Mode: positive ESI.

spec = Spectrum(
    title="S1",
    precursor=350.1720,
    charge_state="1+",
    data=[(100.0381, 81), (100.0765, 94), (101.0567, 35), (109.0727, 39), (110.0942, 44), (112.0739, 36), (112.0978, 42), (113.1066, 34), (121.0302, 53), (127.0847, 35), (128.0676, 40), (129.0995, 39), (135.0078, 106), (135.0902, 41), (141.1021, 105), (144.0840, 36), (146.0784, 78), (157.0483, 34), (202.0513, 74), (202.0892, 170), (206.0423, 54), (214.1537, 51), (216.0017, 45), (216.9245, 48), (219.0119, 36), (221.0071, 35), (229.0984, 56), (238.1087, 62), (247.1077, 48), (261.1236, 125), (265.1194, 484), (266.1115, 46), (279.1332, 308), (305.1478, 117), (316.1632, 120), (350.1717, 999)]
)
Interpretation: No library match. Formula: undetermined. Small ions: 157.0483 C7H9O4+, 135.0902 C8H11N2+, 113.1066 C6H13N2+, 100.0381 C4H6NO2+. Observed at 12.9 min. CE 26.

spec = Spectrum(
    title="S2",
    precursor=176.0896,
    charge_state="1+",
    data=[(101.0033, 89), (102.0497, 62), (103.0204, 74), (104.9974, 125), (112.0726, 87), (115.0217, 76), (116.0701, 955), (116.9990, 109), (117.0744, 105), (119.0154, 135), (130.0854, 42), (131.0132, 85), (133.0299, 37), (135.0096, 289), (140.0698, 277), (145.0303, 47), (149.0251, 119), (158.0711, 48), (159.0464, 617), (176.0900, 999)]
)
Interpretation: Tentative composition C7H14NO4+. Observed at 13.0 min. CE 12.

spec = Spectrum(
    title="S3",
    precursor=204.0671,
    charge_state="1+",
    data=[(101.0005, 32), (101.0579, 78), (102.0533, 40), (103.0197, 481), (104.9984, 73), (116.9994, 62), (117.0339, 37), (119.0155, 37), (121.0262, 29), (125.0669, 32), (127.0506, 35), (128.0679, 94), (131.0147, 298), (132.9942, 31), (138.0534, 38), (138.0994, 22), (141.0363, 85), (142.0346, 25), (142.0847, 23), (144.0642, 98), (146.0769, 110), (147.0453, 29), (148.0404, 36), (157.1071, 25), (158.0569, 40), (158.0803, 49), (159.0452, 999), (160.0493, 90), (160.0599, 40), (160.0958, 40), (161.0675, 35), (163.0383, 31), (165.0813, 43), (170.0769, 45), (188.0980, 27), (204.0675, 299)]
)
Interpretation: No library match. Formula: undetermined. Mass differences fit CH3NO to 159.0452. Small ions: 144.0642 C6H10NO3+. Observed at 12.9 min. CE 14.

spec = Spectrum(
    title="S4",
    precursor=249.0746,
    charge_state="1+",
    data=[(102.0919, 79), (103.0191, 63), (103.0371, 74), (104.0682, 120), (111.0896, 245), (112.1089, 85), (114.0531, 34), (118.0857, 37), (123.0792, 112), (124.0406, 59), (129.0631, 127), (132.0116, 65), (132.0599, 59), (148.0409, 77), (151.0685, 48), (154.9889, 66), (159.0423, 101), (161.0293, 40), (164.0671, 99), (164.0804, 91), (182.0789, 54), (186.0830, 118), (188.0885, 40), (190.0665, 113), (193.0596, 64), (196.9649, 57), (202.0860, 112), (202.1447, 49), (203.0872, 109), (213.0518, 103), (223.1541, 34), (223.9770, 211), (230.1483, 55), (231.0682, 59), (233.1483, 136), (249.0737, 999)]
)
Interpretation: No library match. Formula: undetermined. Small ions: 123.0792 C8H11O+. Observed at 12.8 min. CE 17.

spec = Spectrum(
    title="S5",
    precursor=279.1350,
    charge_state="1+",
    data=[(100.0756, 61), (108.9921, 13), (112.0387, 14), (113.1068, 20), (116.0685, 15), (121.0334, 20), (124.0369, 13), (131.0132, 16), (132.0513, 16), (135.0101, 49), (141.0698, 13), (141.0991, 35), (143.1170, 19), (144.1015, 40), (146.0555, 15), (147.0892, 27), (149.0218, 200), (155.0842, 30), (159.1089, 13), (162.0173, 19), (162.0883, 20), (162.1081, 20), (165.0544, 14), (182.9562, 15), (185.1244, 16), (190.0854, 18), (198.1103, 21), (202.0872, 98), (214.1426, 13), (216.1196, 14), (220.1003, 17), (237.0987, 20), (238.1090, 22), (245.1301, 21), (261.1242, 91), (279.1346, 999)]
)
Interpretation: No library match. Ranked ion formulas (unconfirmed): C11H23N2O4S+ (score 0.59, explains 45%). If right, neutral C11H22N2O4S, [M+H]+. Under C11H23N2O4S+: fragment formulas: 261.1242 C11H21N2O3S+, 238.1090 C9H20NO4S+, 214.1426 C11H20NO3+, 202.0872 C9H16NO2S+, 198.1103 C10H16NO3+, 149.0218 C8H5O3+, 147.0892 C9H11N2+, 143.1170 C7H15N2O+, 135.0101 C4H7O3S+, 116.0685 C5H10NO2+, 113.1068 C6H13N2+, 112.0387 C5H6NO2+, 100.0756 C5H10NO+. Mass differences fit H2O to 261.1242. Observed at 12.9 min. CE 20.

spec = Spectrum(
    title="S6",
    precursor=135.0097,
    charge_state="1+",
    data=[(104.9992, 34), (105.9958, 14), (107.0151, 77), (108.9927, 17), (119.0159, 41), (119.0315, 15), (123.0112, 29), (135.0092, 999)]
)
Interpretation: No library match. Formula: undetermined. Mass differences fit CO to 107.0151, CH2O to 104.9992. Observed at 12.9 min. CE 8.

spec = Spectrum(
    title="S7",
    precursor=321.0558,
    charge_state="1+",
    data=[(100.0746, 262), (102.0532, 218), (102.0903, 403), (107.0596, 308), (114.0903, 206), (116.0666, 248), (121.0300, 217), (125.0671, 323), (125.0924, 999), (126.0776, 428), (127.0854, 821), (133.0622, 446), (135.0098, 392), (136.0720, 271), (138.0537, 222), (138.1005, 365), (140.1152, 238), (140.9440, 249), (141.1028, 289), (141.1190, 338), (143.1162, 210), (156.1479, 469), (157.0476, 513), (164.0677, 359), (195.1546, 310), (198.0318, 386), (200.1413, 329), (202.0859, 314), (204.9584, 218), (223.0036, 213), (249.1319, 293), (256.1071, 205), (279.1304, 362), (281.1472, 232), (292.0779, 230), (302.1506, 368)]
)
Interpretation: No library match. Formula: undetermined. Small ions: 114.0903 C6H12NO+, 107.0596 C6H7N2+, 102.0903 C5H12NO+, 100.0746 C5H10NO+. Observed at 12.9 min. CE 23.

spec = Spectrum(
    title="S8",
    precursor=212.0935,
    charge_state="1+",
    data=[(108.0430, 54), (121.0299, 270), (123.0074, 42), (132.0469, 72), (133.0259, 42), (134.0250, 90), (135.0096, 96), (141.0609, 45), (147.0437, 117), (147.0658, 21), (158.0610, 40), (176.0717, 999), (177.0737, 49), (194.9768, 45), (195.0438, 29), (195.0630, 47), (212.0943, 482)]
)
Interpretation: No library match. Ranked ion formulas (unconfirmed): C7H18NO4S+ (score 0.73, explains 36%). If right, neutral C7H17NO4S, [M+H]+. Under C7H18NO4S+: assigned ions: 176.0717 C7H14NO2S+, 158.0610 C7H12NOS+, 135.0096 C4H7O3S+, 134.0250 C4H8NO2S+, 132.0469 C5H10NOS+, 121.0299 C4H9O2S+, 108.0430 C6H6NO+. Mass differences fit 2 H2O to 176.0717, C3H9NO2 to 121.0299. Observed at 12.9 min. CE 14.5.

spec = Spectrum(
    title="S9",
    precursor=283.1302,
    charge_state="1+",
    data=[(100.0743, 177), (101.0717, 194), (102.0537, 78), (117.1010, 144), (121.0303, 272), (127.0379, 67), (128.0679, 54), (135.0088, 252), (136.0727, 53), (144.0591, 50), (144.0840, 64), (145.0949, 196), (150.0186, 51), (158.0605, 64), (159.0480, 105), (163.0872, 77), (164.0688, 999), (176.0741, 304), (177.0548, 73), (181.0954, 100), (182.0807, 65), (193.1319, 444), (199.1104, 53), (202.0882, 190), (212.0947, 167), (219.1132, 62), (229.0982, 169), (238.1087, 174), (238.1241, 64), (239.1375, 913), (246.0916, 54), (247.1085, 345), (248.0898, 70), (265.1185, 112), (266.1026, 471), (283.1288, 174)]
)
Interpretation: Ion C10H23N2O5S+, likely [M+H]+ of C10H22N2O5S; structure open. A better scan would help confirm this. Observed at 12.9 min. CE 20.
Assigned peaks: 100.0743 = C5H10NO+; 102.0537 = C4H8NO2+; 117.1010 = C5H13N2O+; 121.0303 = C4H9O2S+; 127.0379 = C6H7O3+; 135.0088 = C4H7O3S+; 145.0949 = C6H13N2O2+; 164.0688 = C9H10NO2+; 181.0954 = C9H13N2O2+; 202.0882 = C9H16NO2S+; 212.0947 = C10H16N2OS+•; 219.1132 = C9H19N2O2S+; 229.0982 = C10H17N2O2S+; 238.1087 = C9H20NO4S+; 247.1085 = C10H19N2O3S+; 265.1185 = C10H21N2O4S+; 266.1026 = C10H20NO5S+; 283.1288 = precursor

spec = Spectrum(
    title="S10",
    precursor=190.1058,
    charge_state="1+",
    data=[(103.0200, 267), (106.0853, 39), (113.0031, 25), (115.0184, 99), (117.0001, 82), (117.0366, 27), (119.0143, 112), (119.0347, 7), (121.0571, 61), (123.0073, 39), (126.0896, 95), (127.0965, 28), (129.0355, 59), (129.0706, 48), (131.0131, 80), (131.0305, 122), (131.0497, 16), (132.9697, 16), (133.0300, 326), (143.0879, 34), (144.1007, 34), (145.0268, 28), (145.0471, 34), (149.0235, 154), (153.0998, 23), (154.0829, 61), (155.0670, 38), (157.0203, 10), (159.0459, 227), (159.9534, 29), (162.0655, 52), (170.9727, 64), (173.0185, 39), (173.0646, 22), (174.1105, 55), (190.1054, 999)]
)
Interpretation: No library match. Formula: undetermined. Mass differences fit C2H7N to 145.0471, CH2O2 to 144.1007, CH2O2 + H2O to 126.0896. Small ions: 174.1105 C8H16NO3+, 144.1007 C7H14NO2+, 127.0965 C5H11N4+, 106.0853 C4H12NO2+. Observed at 12.9 min. CE 13.

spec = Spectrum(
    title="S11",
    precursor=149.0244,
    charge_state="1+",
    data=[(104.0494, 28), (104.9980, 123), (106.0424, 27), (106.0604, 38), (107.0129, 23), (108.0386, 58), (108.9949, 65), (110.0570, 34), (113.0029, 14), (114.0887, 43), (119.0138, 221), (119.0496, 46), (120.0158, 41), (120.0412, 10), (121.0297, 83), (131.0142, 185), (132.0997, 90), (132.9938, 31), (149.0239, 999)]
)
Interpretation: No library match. Formula: undetermined. Mass differences fit H2O to 131.0142, CO to 121.0297, CH2O to 119.0138, C2H2O to 107.0129. Observed at 13.0 min. CE 9.

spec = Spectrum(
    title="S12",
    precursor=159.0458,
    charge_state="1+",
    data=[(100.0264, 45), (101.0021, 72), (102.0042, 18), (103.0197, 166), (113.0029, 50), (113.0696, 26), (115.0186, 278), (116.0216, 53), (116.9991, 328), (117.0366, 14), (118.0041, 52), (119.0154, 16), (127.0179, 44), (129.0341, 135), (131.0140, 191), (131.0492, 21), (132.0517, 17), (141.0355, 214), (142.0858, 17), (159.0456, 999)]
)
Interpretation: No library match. Formula: undetermined. Mass differences fit H2O to 141.0355, C2H4 to 131.0140, CH2O to 129.0341, C3H6 to 116.9991. Small ions: 113.0696 C5H9N2O+. Observed at 13.0 min. CE 10.

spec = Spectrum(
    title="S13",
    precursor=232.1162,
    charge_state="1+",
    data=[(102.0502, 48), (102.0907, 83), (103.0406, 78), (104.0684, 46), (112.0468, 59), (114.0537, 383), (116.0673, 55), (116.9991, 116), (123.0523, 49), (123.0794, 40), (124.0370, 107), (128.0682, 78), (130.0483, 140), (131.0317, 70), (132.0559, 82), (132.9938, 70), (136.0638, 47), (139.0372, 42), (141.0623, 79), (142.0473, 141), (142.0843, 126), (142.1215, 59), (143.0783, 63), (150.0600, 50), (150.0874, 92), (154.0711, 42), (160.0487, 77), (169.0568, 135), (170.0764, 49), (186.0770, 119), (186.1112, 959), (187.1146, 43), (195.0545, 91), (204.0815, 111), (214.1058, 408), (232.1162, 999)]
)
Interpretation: Tentative composition C10H18NO5+. Likely class: Carboxylic acids and derivatives. Observed at 13.0 min. CE 16.
Assigned peaks: 102.0907 = C5H12NO+; 114.0537 = C5H8NO2+; 123.0794 = C8H11O+; 130.0483 = C5H8NO3+; 131.0317 = C5H7O4+; 139.0372 = C7H7O3+; 142.0843 = C7H12NO2+; 142.1215 = C8H16NO+; 186.1112 = C9H16NO3+; 214.1058 = C10H16NO4+; 232.1162 = precursor

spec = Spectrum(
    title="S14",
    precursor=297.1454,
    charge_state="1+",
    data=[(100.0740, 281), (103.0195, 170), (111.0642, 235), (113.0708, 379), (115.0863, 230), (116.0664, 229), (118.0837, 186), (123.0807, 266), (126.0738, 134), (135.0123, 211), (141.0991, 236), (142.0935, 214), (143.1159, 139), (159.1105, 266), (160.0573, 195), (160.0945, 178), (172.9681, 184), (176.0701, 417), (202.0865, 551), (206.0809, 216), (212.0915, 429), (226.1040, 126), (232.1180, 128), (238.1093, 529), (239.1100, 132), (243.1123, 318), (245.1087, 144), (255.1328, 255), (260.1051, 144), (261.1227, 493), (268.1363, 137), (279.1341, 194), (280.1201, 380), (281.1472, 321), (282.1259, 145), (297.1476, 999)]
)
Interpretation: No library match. Formula: undetermined. Mass differences fit H2O to 279.1341, 2 H2O to 261.1227, 3 H2O to 243.1123. Observed at 12.9 min. CE 21.

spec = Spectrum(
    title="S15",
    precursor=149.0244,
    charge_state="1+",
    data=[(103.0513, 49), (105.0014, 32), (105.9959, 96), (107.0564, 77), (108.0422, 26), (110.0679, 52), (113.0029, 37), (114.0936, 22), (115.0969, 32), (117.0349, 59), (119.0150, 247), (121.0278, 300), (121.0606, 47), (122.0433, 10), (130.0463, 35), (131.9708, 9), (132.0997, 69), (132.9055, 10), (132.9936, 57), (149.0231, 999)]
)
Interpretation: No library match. Formula: undetermined. Mass differences fit 2 H2O to 113.0029. Observed at 12.8 min. CE 9.

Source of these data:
Organism or sample type: Homo sapiens
Instrument: Agilent 6550 QTOF
Material: follicular fluid
Clinical group: unexplained infertility
Method: HILIC positive mode
Sample: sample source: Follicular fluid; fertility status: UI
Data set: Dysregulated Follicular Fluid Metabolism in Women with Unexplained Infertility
